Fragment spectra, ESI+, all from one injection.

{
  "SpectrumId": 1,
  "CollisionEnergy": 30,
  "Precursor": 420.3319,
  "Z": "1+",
  "ms2": {"57.0705": [13, "C4H9+"], "70.0455": 6, "117.1384": 6, "129.0184": [8, "C5H5O4+"], "153.1325": 6, "168.8462": 6, "171.1375": [100, "C10H19O2+"], "179.9098": 7, "249.2527": 7, "322.7579": 6, "358.6637": 8, "378.3320": 8}
}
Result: [M+NH4]+ of C22H42O6; a weak lead is Triethylene glycol bis(2-ethylhexanoate), CCCCC(CC)C(=O)OCCOCCOCCOC(=O)C(CC)CCCC or something close to it. This scan alone may not settle the call. Elutes at 909 s.
Candidates for C22H42O6 [M+NH4]+, with the chance of each: 41% Triethylene glycol bis(2-ethylhexanoate), CCCCC(CC)C(=O)OCCOCCOCCOC(=O)C(CC)CCCC; 3% 2-[2-(2-octanoyloxyethoxy)ethoxy]ethyl octanoate, CCCCCCCC(=O)OCCOCCOCCOC(=O)CCCCCCC; 3% CCCC(CCC)C(=O)OCCOCCOCCOC(=O)C(CCC)CCC (in silico); 53% none of these

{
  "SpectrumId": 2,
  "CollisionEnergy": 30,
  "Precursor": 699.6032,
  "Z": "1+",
  "ms2": {"59.0841": 7, "83.0231": [6, "C3H3N2O+"], "89.0875": 6, "105.0700": [86, "C8H9+"], "117.0697": [8, "C9H9+"], "122.0962": [42, "C8H12N+"], "131.0856": [10, "C10H11+"], "142.8856": 7, "145.1006": [9, "C11H13+"], "187.0635": 6, "210.1776": 100, "355.2987": 14, "384.3250": 90, "393.3048": 8, "400.3206": [46, "C26H42NO2+"], "400.3568": [9, "C27H46NO+"], "401.3525": [10, "C26H45N2O+"], "417.3479": [21, "C26H45N2O2+"], "474.0945": 6, "538.0760": 7, "642.1882": 8}
}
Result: Tentative composition C44H79N2O4+. Elutes at 910 s.
Candidates for C44H78N2O4 [M+H]+, with the chance of each: 15% CCCCCCC(O)CC=CCCCCCCCC(=O)NCc1cccc(CNC(=O)CCCCCCCCCCC(O)CCCCCC)c1 (in silico); 85% none of these

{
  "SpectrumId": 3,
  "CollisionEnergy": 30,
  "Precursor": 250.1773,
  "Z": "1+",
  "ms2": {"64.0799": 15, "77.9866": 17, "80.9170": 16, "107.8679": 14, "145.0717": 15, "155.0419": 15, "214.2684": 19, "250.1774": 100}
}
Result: Composition C13H25NNaO2+; not identified further. Another ion of the same compound would help confirm this. Much of the strong signal is not assigned to this ion. Elutes at 910 s.

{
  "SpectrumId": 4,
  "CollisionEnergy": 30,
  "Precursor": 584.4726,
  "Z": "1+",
  "ms2": {"53.9352": 7, "81.8890": 8, "87.0442": [7, "C4H7O2+"], "89.0600": [100, "C4H9O2+"], "133.0858": [53, "C6H13O3+"], "573.7449": 8}
}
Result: [M+NH4]+ of C30H62O9; a weak lead is CCCCCCCCCCCCCCOCCOCCOCCOCCOCCOCCOCCOCCO or something close to it. Class: Organooxygen compounds. Elutes at 910 s.
Candidates for C30H62O9 [M+NH4]+, with the chance of each: 44% CCCCCCCCCCCCCCOCCOCCOCCOCCOCCOCCOCCOCCO; 56% none of these

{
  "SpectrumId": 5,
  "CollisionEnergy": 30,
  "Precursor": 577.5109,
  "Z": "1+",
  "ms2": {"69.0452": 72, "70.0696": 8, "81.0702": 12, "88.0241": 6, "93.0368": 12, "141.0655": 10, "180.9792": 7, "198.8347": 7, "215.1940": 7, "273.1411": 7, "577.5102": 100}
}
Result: Small ions: 81.0702 C6H9+, 69.0452 C3H5N2+. No confident formula. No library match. Elutes at 910 s.

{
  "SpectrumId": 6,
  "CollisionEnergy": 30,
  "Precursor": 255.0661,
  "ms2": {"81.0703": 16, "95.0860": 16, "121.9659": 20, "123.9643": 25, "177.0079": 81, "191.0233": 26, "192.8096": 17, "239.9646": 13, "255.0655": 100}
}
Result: No confident formula. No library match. Elutes at 910 s.

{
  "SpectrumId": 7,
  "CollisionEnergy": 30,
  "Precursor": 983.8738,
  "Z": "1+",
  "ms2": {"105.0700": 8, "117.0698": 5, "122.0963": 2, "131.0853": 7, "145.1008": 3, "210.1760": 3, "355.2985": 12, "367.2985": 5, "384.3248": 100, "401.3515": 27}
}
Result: Small ions: 131.0853 C10H11+, 117.0698 C9H9+, 105.0700 C8H9+. No confident formula. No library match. Elutes at 911 s.

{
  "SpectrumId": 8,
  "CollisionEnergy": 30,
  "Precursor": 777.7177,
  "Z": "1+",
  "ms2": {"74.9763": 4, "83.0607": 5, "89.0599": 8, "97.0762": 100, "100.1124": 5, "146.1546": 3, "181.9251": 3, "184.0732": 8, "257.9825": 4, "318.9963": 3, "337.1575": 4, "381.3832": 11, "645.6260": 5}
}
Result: Small ions: 97.0762 C5H9N2+, 89.0599 C4H9O2+, 83.0607 C4H7N2+. No confident formula. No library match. Elutes at 911 s.

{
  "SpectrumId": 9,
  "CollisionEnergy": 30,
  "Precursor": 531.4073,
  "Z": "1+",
  "ms2": {"57.0705": [28, "C4H9+"], "69.0452": 11, "71.0859": [29, "C5H11+"], "73.0288": [20, "C3H5O2+"], "85.1015": [32, "C6H13+"], "99.1171": [11, "C7H15+"], "105.0005": [100, "C3H5O2S+"], "114.0941": 10, "180.0066": 10, "204.9865": 13, "251.9535": 10, "269.9414": 11}
}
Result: Tentative composition C30H59O5S+. Elutes at 911 s.
Candidates for C30H58O5S [M+H]+, with the chance of each: 14% Didodecyl 3,3'-sulphinylbispropionate, CCCCCCCCCCCCOC(=O)CC[S+]([O-])CCC(=O)OCCCCCCCCCCCC; 3% CCCCCCCCCCCCOC(=O)CCSCCC(=O)OCCCCCCCCCCCCO (in silico); 83% none of these

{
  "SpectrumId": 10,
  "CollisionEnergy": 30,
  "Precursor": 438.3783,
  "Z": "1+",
  "ms2": {"68.9399": 5, "89.0600": 100, "91.0547": [6, "C7H7+"], "95.0703": 5, "130.8625": 5, "133.0646": [5, "C9H9O+"], "133.0857": 88, "161.9665": 5, "177.1118": 9, "195.1226": [11, "C8H19O5+"], "233.1279": 5, "239.1480": 17, "265.8105": 6, "305.3631": 5}
}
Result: Ion C23H52NO6+, likely [M+NH4]+ of C23H48O6; structure open. Class: Organooxygen compounds. Elutes at 911 s.
Candidates for C23H48O6 [M+NH4]+, with the chance of each: 13% 2-[2-[2-[2-(2-tridecoxyethoxy)ethoxy]ethoxy]ethoxy]ethanol, CCCCCCCCCCCCCOCCOCCOCCOCCOCCO; 8% CCCCCCCCCCCC(C)OCCOCCOCCOCCOCCO (in silico); 3% CCCCCCCC(CCCCC)OCCOCCOCCOCCOCCO; 76% none of these

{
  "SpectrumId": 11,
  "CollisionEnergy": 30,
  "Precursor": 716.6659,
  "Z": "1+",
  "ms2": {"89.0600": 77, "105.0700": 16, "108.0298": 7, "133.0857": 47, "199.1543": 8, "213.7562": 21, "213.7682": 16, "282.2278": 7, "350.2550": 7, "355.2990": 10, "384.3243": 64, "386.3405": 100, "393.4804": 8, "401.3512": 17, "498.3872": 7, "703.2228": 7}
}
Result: Small ions: 133.0857 C6H13O3+, 105.0700 C8H9+, 89.0600 C4H9O2+. No confident formula. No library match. Elutes at 911 s.

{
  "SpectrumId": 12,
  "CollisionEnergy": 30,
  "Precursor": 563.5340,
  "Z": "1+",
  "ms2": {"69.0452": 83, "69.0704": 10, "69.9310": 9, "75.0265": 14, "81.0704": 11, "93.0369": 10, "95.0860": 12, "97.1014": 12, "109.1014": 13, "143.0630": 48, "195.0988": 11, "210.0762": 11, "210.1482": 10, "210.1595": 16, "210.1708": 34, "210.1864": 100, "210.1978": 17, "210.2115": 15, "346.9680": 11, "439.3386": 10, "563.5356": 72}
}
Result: Small ions: 109.1014 C8H13+, 97.1014 C7H13+, 95.0860 C7H11+, 81.0704 C6H9+, 69.0704 C5H9+, 69.0452 C3H5N2+. No confident formula. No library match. Elutes at 912 s.

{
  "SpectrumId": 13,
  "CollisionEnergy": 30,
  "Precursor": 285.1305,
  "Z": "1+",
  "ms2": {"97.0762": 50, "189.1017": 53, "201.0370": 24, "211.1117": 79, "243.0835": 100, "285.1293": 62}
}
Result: Precursor loses C3H6 to 243.0835. Small ions: 97.0762 C5H9N2+. No confident formula. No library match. Elutes at 912 s.

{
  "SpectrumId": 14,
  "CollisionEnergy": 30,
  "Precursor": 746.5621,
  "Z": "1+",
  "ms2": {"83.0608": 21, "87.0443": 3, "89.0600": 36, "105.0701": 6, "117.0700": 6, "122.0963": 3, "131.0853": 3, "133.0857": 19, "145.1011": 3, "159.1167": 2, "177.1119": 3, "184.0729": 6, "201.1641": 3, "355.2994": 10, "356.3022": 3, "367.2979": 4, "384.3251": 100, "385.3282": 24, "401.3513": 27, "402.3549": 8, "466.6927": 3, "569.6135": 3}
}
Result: Tentative composition C37H80NO13+. This spectrum alone may not be enough to confirm it. The spectrum may be mixed. Elutes at 912 s.

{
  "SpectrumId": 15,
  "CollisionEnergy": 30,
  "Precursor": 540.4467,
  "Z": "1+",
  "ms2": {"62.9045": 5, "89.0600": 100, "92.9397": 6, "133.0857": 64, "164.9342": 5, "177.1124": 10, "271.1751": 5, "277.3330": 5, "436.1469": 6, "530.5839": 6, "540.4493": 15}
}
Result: [M+NH4]+ of C28H58O8; a weak lead is CCCCCCCCCCCCCCOCCOCCOCCOCCOCCOCCOCCO or something close to it. Class: Organooxygen compounds. Elutes at 912 s.
Candidates for C28H58O8 [M+NH4]+, with the chance of each: 35% CCCCCCCCCCCCCCOCCOCCOCCOCCOCCOCCOCCO; 65% none of these

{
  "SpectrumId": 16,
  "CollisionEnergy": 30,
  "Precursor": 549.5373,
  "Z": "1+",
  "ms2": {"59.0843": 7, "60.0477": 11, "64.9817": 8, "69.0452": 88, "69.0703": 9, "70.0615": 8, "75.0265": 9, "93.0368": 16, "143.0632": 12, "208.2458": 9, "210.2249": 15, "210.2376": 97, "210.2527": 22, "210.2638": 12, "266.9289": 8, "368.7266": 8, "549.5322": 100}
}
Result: Small ions: 69.0703 C5H9+, 69.0452 C3H5N2+. No confident formula. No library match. Elutes at 912 s.

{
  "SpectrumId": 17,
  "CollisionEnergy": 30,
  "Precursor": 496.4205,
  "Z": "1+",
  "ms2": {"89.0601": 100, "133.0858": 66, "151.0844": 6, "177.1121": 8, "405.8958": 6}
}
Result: [M+NH4]+ of C26H54O7; a weak lead is 3,6,9,12,15,18-Hexaoxadotriacontan-1-ol, CCCCCCCCCCCCCCOCCOCCOCCOCCOCCOCCO or something close to it. Class: Organooxygen compounds. Elutes at 913 s.
Candidates for C26H54O7 [M+NH4]+, with the chance of each: 28% 3,6,9,12,15,18-Hexaoxadotriacontan-1-ol, CCCCCCCCCCCCCCOCCOCCOCCOCCOCCOCCO; 72% none of these

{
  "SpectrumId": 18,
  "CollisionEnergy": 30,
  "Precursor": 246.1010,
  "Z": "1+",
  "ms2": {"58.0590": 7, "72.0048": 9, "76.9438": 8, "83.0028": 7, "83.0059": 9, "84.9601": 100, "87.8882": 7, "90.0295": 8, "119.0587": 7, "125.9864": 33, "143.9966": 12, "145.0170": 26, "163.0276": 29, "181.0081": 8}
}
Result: Probably not a sample metabolite as such: calcium adduct ion, CaC9H20NO4+. Elutes at 913 s.

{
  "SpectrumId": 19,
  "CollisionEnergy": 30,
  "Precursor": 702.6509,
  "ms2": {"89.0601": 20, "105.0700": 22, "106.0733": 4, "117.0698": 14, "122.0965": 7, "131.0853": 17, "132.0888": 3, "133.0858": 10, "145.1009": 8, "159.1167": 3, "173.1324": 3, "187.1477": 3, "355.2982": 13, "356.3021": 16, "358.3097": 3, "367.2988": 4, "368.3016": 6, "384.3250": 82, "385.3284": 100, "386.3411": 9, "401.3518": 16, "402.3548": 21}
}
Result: Small ions: 145.1009 C11H13+, 133.0858 C6H13O3+, 131.0853 C10H11+, 122.0965 C8H12N+, 117.0698 C9H9+, 105.0700 C8H9+, 89.0601 C4H9O2+. No confident formula. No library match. The spectrum may be mixed. Elutes at 913 s.

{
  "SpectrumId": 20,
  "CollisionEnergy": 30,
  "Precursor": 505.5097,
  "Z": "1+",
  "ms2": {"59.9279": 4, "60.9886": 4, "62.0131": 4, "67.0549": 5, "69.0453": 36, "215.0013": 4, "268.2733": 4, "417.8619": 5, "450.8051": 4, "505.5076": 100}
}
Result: Small ions: 69.0453 C3H5N2+. Ranked ion formulas (unconfirmed): C33H65N2O+ (27% of fragment height). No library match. Elutes at 913 s.

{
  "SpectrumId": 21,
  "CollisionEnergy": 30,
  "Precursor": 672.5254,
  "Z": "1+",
  "ms2": {"51.9390": 7, "62.0550": 8, "89.0600": [100, "C4H9O2+"], "128.9490": 11, "133.0858": [65, "C6H13O3+"], "161.9721": 8, "177.1116": [13, "C8H17O4+"], "211.0107": 10, "267.0351": 9, "277.0681": 9, "358.3096": 9, "386.3390": 8, "401.9032": 8, "515.9088": 8}
}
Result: [M+NH4]+ of C34H70O11; a weak lead is CCCCCCCCCCCCCCOCCOCCOCCOCCOCCOCCOCCOCCOCCOCCO or something close to it. Class: Organooxygen compounds. Elutes at 913 s.
Candidates for C34H70O11 [M+NH4]+, with the chance of each: 38% CCCCCCCCCCCCCCOCCOCCOCCOCCOCCOCCOCCOCCOCCOCCO; 62% none of these

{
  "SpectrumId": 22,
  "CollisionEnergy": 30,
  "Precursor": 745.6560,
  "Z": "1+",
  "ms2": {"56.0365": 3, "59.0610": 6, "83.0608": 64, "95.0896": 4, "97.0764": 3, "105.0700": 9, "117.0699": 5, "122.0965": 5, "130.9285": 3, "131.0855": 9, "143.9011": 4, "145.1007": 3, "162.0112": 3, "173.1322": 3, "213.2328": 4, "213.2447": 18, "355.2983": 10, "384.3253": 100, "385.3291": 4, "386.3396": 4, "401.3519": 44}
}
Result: Small ions: 131.0855 C10H11+, 105.0700 C8H9+, 83.0608 C4H7N2+. No confident formula. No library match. Elutes at 914 s.

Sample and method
Instrument: Thermo Q Exactive HF-X Orbitrap
Study design: Lipidomics of plasma lipoprotein fractions separated by size exclusion chromatography from transgenic mice carrying human PNPLA3 I148M or wild-type PNPLA3. The aim is to compare triglyceride abundance across VLDL fractions to assess VLDL secretion differences.
Sample: method: reversed phase C30, polarity switching; run type: pooled QC; chromatography: Reversed phase; Thermo Accucore C30 (150 x 2.1 mm, 2.6 µm); sec fraction: QC Pool; sample source: Plasma VLDL Fraction
Data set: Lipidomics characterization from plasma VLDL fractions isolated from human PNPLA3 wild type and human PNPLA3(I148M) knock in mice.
